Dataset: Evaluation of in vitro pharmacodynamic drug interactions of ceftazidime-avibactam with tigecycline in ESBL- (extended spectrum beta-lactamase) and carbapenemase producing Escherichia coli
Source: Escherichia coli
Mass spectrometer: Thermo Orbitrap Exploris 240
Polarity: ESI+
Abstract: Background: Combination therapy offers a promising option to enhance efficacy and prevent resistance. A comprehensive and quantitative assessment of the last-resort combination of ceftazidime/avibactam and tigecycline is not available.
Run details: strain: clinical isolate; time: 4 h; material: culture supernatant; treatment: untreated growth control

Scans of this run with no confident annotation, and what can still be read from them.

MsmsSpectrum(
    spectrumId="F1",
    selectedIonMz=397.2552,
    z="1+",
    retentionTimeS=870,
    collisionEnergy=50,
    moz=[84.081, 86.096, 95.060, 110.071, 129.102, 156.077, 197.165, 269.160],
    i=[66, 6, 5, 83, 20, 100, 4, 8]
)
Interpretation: Tentatively CC(C)CC(NC(=O)C(Cc1cnc[nH]1)NC(=O)C(N)CCCCN)C(=O)O or a related isomer (C18H32N6O4, [M+H]+). Class: Polypeptides. (p = 0.53).
Fragment ions: m/z 84.081 C5H10N+; m/z 86.096 C5H12N+; m/z 95.060 C5H7N2+; m/z 110.071 C5H8N3+; m/z 129.102 C6H13N2O+; m/z 156.077 C6H10N3O2+; m/z 197.165 C11H21N2O+; m/z 269.160 C12H21N4O3+

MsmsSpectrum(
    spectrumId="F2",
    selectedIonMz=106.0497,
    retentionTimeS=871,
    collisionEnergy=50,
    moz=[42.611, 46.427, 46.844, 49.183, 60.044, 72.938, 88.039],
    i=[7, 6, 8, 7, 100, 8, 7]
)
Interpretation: Likely formula C3H7NO3 ([M+H]+, ion C3H8NO3+). (p = 0.85).
Fragment ions: m/z 60.044 C2H6NO+; m/z 88.039 C3H6NO2+
Ranked candidates for C3H7NO3 [M+H]+: SERINE, NC(CO)C(=O)O: 0.15; something else: 0.85

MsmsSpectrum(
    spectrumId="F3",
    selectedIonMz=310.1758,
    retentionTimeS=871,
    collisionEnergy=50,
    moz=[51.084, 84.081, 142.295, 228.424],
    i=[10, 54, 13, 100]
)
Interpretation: Ion formula probably C15H24N3O4+. A better scan would help confirm this. Much of the strong signal is not assigned to this ion.

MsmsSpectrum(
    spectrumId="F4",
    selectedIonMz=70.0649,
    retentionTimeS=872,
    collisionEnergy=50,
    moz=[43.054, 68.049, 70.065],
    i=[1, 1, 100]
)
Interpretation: Composition C4H8N+; not identified further. May be an in-source fragment. (p = 0.99).
Fragment ions: m/z 43.054 C3H7+; m/z 70.065 C4H8N+ (precursor)

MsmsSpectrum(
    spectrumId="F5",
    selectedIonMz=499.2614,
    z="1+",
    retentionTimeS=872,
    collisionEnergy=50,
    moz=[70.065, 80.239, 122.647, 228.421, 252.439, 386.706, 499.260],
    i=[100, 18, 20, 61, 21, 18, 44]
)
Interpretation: Composition C20H35N8O7+; not identified further. A better scan would help confirm this.

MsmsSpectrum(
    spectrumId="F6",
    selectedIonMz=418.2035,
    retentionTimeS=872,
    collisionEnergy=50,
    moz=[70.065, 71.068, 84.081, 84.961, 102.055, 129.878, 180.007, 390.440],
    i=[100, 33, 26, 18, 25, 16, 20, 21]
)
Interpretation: Low-mass fragments fit 102.055 C4H8NO2+, 84.081 C5H10N+, 70.065 C4H8N+.

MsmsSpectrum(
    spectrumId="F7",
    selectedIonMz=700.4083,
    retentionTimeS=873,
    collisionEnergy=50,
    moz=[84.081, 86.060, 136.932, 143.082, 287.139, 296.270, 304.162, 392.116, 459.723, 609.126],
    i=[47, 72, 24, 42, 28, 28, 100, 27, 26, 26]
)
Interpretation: Low-mass fragments fit 143.082 C6H11N2O2+, 86.060 C4H8NO+, 84.081 C5H10N+. Ranked ion formulas (unconfirmed): C38H51FN9O3+, score 0.17.

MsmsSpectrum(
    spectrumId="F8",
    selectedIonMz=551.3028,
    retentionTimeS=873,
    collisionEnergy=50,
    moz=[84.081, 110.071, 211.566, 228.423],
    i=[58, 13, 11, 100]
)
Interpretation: Composition C22H43N6O10+; not identified further. This ion alone may not settle the call. Much of the strong signal is not assigned to this ion.

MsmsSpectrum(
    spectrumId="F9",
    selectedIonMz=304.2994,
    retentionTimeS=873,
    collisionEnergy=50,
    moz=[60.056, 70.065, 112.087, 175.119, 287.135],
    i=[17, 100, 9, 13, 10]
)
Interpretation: Tentatively Benzododecinium, CCCCCCCCCCCC[N+](C)(C)Cc1ccccc1 or a related isomer (C21H38N, [M]+). (p = 0.68) The spectrum may be mixed.
Fragment ions: m/z 70.065 C4H8N+
Ranked candidates for C21H38N [M]+: Benzododecinium, CCCCCCCCCCCC[N+](C)(C)Cc1ccccc1: 0.68; something else: 0.32

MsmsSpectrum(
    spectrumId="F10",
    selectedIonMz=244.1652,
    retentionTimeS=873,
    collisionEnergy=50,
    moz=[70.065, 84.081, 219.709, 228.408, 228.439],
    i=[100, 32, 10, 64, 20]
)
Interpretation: Likely formula C11H21N3O3 ([M+H]+, ion C11H22N3O3+). (p = 0.93).
Fragment ions: m/z 70.065 C4H8N+; m/z 84.081 C5H10N+

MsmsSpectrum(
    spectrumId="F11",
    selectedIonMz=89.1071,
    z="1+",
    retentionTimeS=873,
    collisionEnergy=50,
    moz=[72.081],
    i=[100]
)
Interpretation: Composition C4H13N2+; not identified further. Class: Organonitrogen compounds. A better scan would help confirm this. (p = 0.98).
Fragment ions: m/z 72.081 C4H10N+
Ranked candidates for C4H12N2 [M+H]+: Putrescine, NCCCCN: 0.14; 1,1-Dimethylethylenediamine, CN(C)CCN: 0.04; N'-methylpropane-1,3-diamine, CNCCCN: 0.03; N-Ethylethylenediamine, CCNCCN: 0.03; something else: 0.76

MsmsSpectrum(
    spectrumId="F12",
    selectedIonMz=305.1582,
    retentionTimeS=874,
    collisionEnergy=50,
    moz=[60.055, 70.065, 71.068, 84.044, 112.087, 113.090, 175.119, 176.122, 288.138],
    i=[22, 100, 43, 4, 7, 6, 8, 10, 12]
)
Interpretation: Low-mass fragments fit 112.087 C5H10N3+, 70.065 C4H8N+. The spectrum may be mixed.

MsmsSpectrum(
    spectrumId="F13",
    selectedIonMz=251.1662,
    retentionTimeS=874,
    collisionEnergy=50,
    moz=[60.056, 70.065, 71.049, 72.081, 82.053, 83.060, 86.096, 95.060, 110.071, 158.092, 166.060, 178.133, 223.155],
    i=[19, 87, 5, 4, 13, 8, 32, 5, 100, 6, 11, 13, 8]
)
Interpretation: No confident match or formula. The spectrum may be mixed.

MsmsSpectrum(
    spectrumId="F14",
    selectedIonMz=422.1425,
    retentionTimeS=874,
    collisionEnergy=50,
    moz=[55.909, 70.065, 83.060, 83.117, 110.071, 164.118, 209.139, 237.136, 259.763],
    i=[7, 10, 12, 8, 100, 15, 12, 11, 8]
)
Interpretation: Low-mass fragments fit 164.118 C9H14N3+, 110.071 C5H8N3+, 83.060 C4H7N2+, 70.065 C4H8N+.

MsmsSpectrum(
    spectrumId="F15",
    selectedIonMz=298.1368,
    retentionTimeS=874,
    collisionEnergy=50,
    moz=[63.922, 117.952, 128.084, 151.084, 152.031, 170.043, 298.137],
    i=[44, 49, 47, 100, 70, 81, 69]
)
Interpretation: Ion formula probably C11H21N3NaO5+. (p = 0.84).
Fragment ions: m/z 151.084 C6H12N2NaO+; m/z 170.043 C5H9NNaO4+; m/z 298.137 C11H21N3NaO5+ (precursor)

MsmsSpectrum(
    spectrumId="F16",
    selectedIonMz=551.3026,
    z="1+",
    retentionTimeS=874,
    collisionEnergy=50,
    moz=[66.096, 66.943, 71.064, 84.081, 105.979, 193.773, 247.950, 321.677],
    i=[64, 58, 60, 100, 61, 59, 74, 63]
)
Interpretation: Ion formula probably C22H43N6O10+. This ion alone may not settle the call. Much of the strong signal is not assigned to this ion.

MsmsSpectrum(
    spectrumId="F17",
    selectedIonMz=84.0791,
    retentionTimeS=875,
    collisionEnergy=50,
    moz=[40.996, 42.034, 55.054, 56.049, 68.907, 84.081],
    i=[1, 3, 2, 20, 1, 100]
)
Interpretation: Likely formula C5H9N ([M+H]+, ion C5H10N+). (p = 0.86) The spectrum may be mixed.
Fragment ions: m/z 42.034 C2H4N+; m/z 55.054 C4H7+; m/z 56.049 C3H6N+; m/z 84.081 C5H10N+ (precursor)
Ranked candidates for C5H9N [M+H]+: Pentanenitrile, CCCCC#N: 0.11; 2-ethyl-3-methyl-2H-azirine, CCC1N=C1C: 0.05; 2-Methylbutyronitrile, CCC(C)C#N: 0.05; something else: 0.79

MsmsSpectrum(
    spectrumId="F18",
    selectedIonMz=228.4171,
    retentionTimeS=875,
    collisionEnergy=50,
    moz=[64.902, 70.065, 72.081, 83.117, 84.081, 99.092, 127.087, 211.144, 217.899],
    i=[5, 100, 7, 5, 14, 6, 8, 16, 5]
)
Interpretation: No confident match or formula.

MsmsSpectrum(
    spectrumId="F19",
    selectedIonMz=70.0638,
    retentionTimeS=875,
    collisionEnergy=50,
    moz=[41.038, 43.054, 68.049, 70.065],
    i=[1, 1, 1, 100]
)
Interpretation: Ion formula probably C4H8N+. (p = 0.88).
Fragment ions: m/z 41.038 C3H5+; m/z 43.054 C3H7+; m/z 70.065 C4H8N+ (precursor)

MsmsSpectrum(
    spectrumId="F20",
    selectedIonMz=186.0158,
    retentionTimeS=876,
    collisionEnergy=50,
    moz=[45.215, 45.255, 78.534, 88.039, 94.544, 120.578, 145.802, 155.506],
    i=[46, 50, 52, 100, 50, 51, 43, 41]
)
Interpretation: Composition C3H9NO6P+; not identified further. A better scan would help confirm this. Much of the strong signal is not assigned to this ion.

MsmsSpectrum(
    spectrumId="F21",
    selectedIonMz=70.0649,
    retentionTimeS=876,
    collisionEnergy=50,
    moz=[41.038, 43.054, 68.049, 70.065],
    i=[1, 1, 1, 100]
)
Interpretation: Composition C4H8N+; not identified further. (p = 0.99).
Fragment ions: m/z 41.038 C3H5+; m/z 43.054 C3H7+; m/z 70.065 C4H8N+ (precursor)

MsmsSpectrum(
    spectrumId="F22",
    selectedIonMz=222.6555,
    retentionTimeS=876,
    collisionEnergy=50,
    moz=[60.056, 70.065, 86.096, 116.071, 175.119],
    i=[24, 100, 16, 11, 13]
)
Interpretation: Not annotated.

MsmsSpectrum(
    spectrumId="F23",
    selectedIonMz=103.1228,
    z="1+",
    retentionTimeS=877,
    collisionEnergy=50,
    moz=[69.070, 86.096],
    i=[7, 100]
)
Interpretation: [M+H]+ of C5H14N2: Cadaverine, NCCCCCN. Class: Organonitrogen compounds. (p = 0.91).
Fragment ions: m/z 86.096 C5H12N+
Ranked candidates for C5H14N2 [M+H]+: Cadaverine, NCCCCCN: 0.91; something else: 0.09

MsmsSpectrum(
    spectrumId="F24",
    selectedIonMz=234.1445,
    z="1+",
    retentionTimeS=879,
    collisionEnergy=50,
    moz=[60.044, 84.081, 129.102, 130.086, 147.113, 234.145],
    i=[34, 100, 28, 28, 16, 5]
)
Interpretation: [M+H]+ of C9H19N3O4; probably Seryl-lysine, NCCCCC(NC(=O)C(N)CO)C(=O)O or a near isomer. Class: Carboxylic acids and derivatives. (p = 0.78).
Fragment ions: m/z 60.044 C2H6NO+; m/z 84.081 C5H10N+; m/z 129.102 C6H13N2O+; m/z 130.086 C6H12NO2+; m/z 147.113 C6H15N2O2+; m/z 234.145 C9H20N3O4+ (precursor)
Ranked candidates for C9H19N3O4 [M+H]+: Seryl-lysine, NCCCCC(NC(=O)C(N)CO)C(=O)O: 0.78; something else: 0.22

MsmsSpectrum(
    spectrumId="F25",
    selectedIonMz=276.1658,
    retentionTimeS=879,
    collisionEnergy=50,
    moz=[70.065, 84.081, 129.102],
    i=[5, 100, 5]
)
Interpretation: Ranked ion formulas (unconfirmed): C10H22N5O4+, score 0.67. If right, neutral C10H21N5O4, [M+H]+. Assuming C10H22N5O4+: peaks explained: 129.102 C6H13N2O+, 84.081 C5H10N+, 70.065 C4H8N+. The spectrum may be mixed.
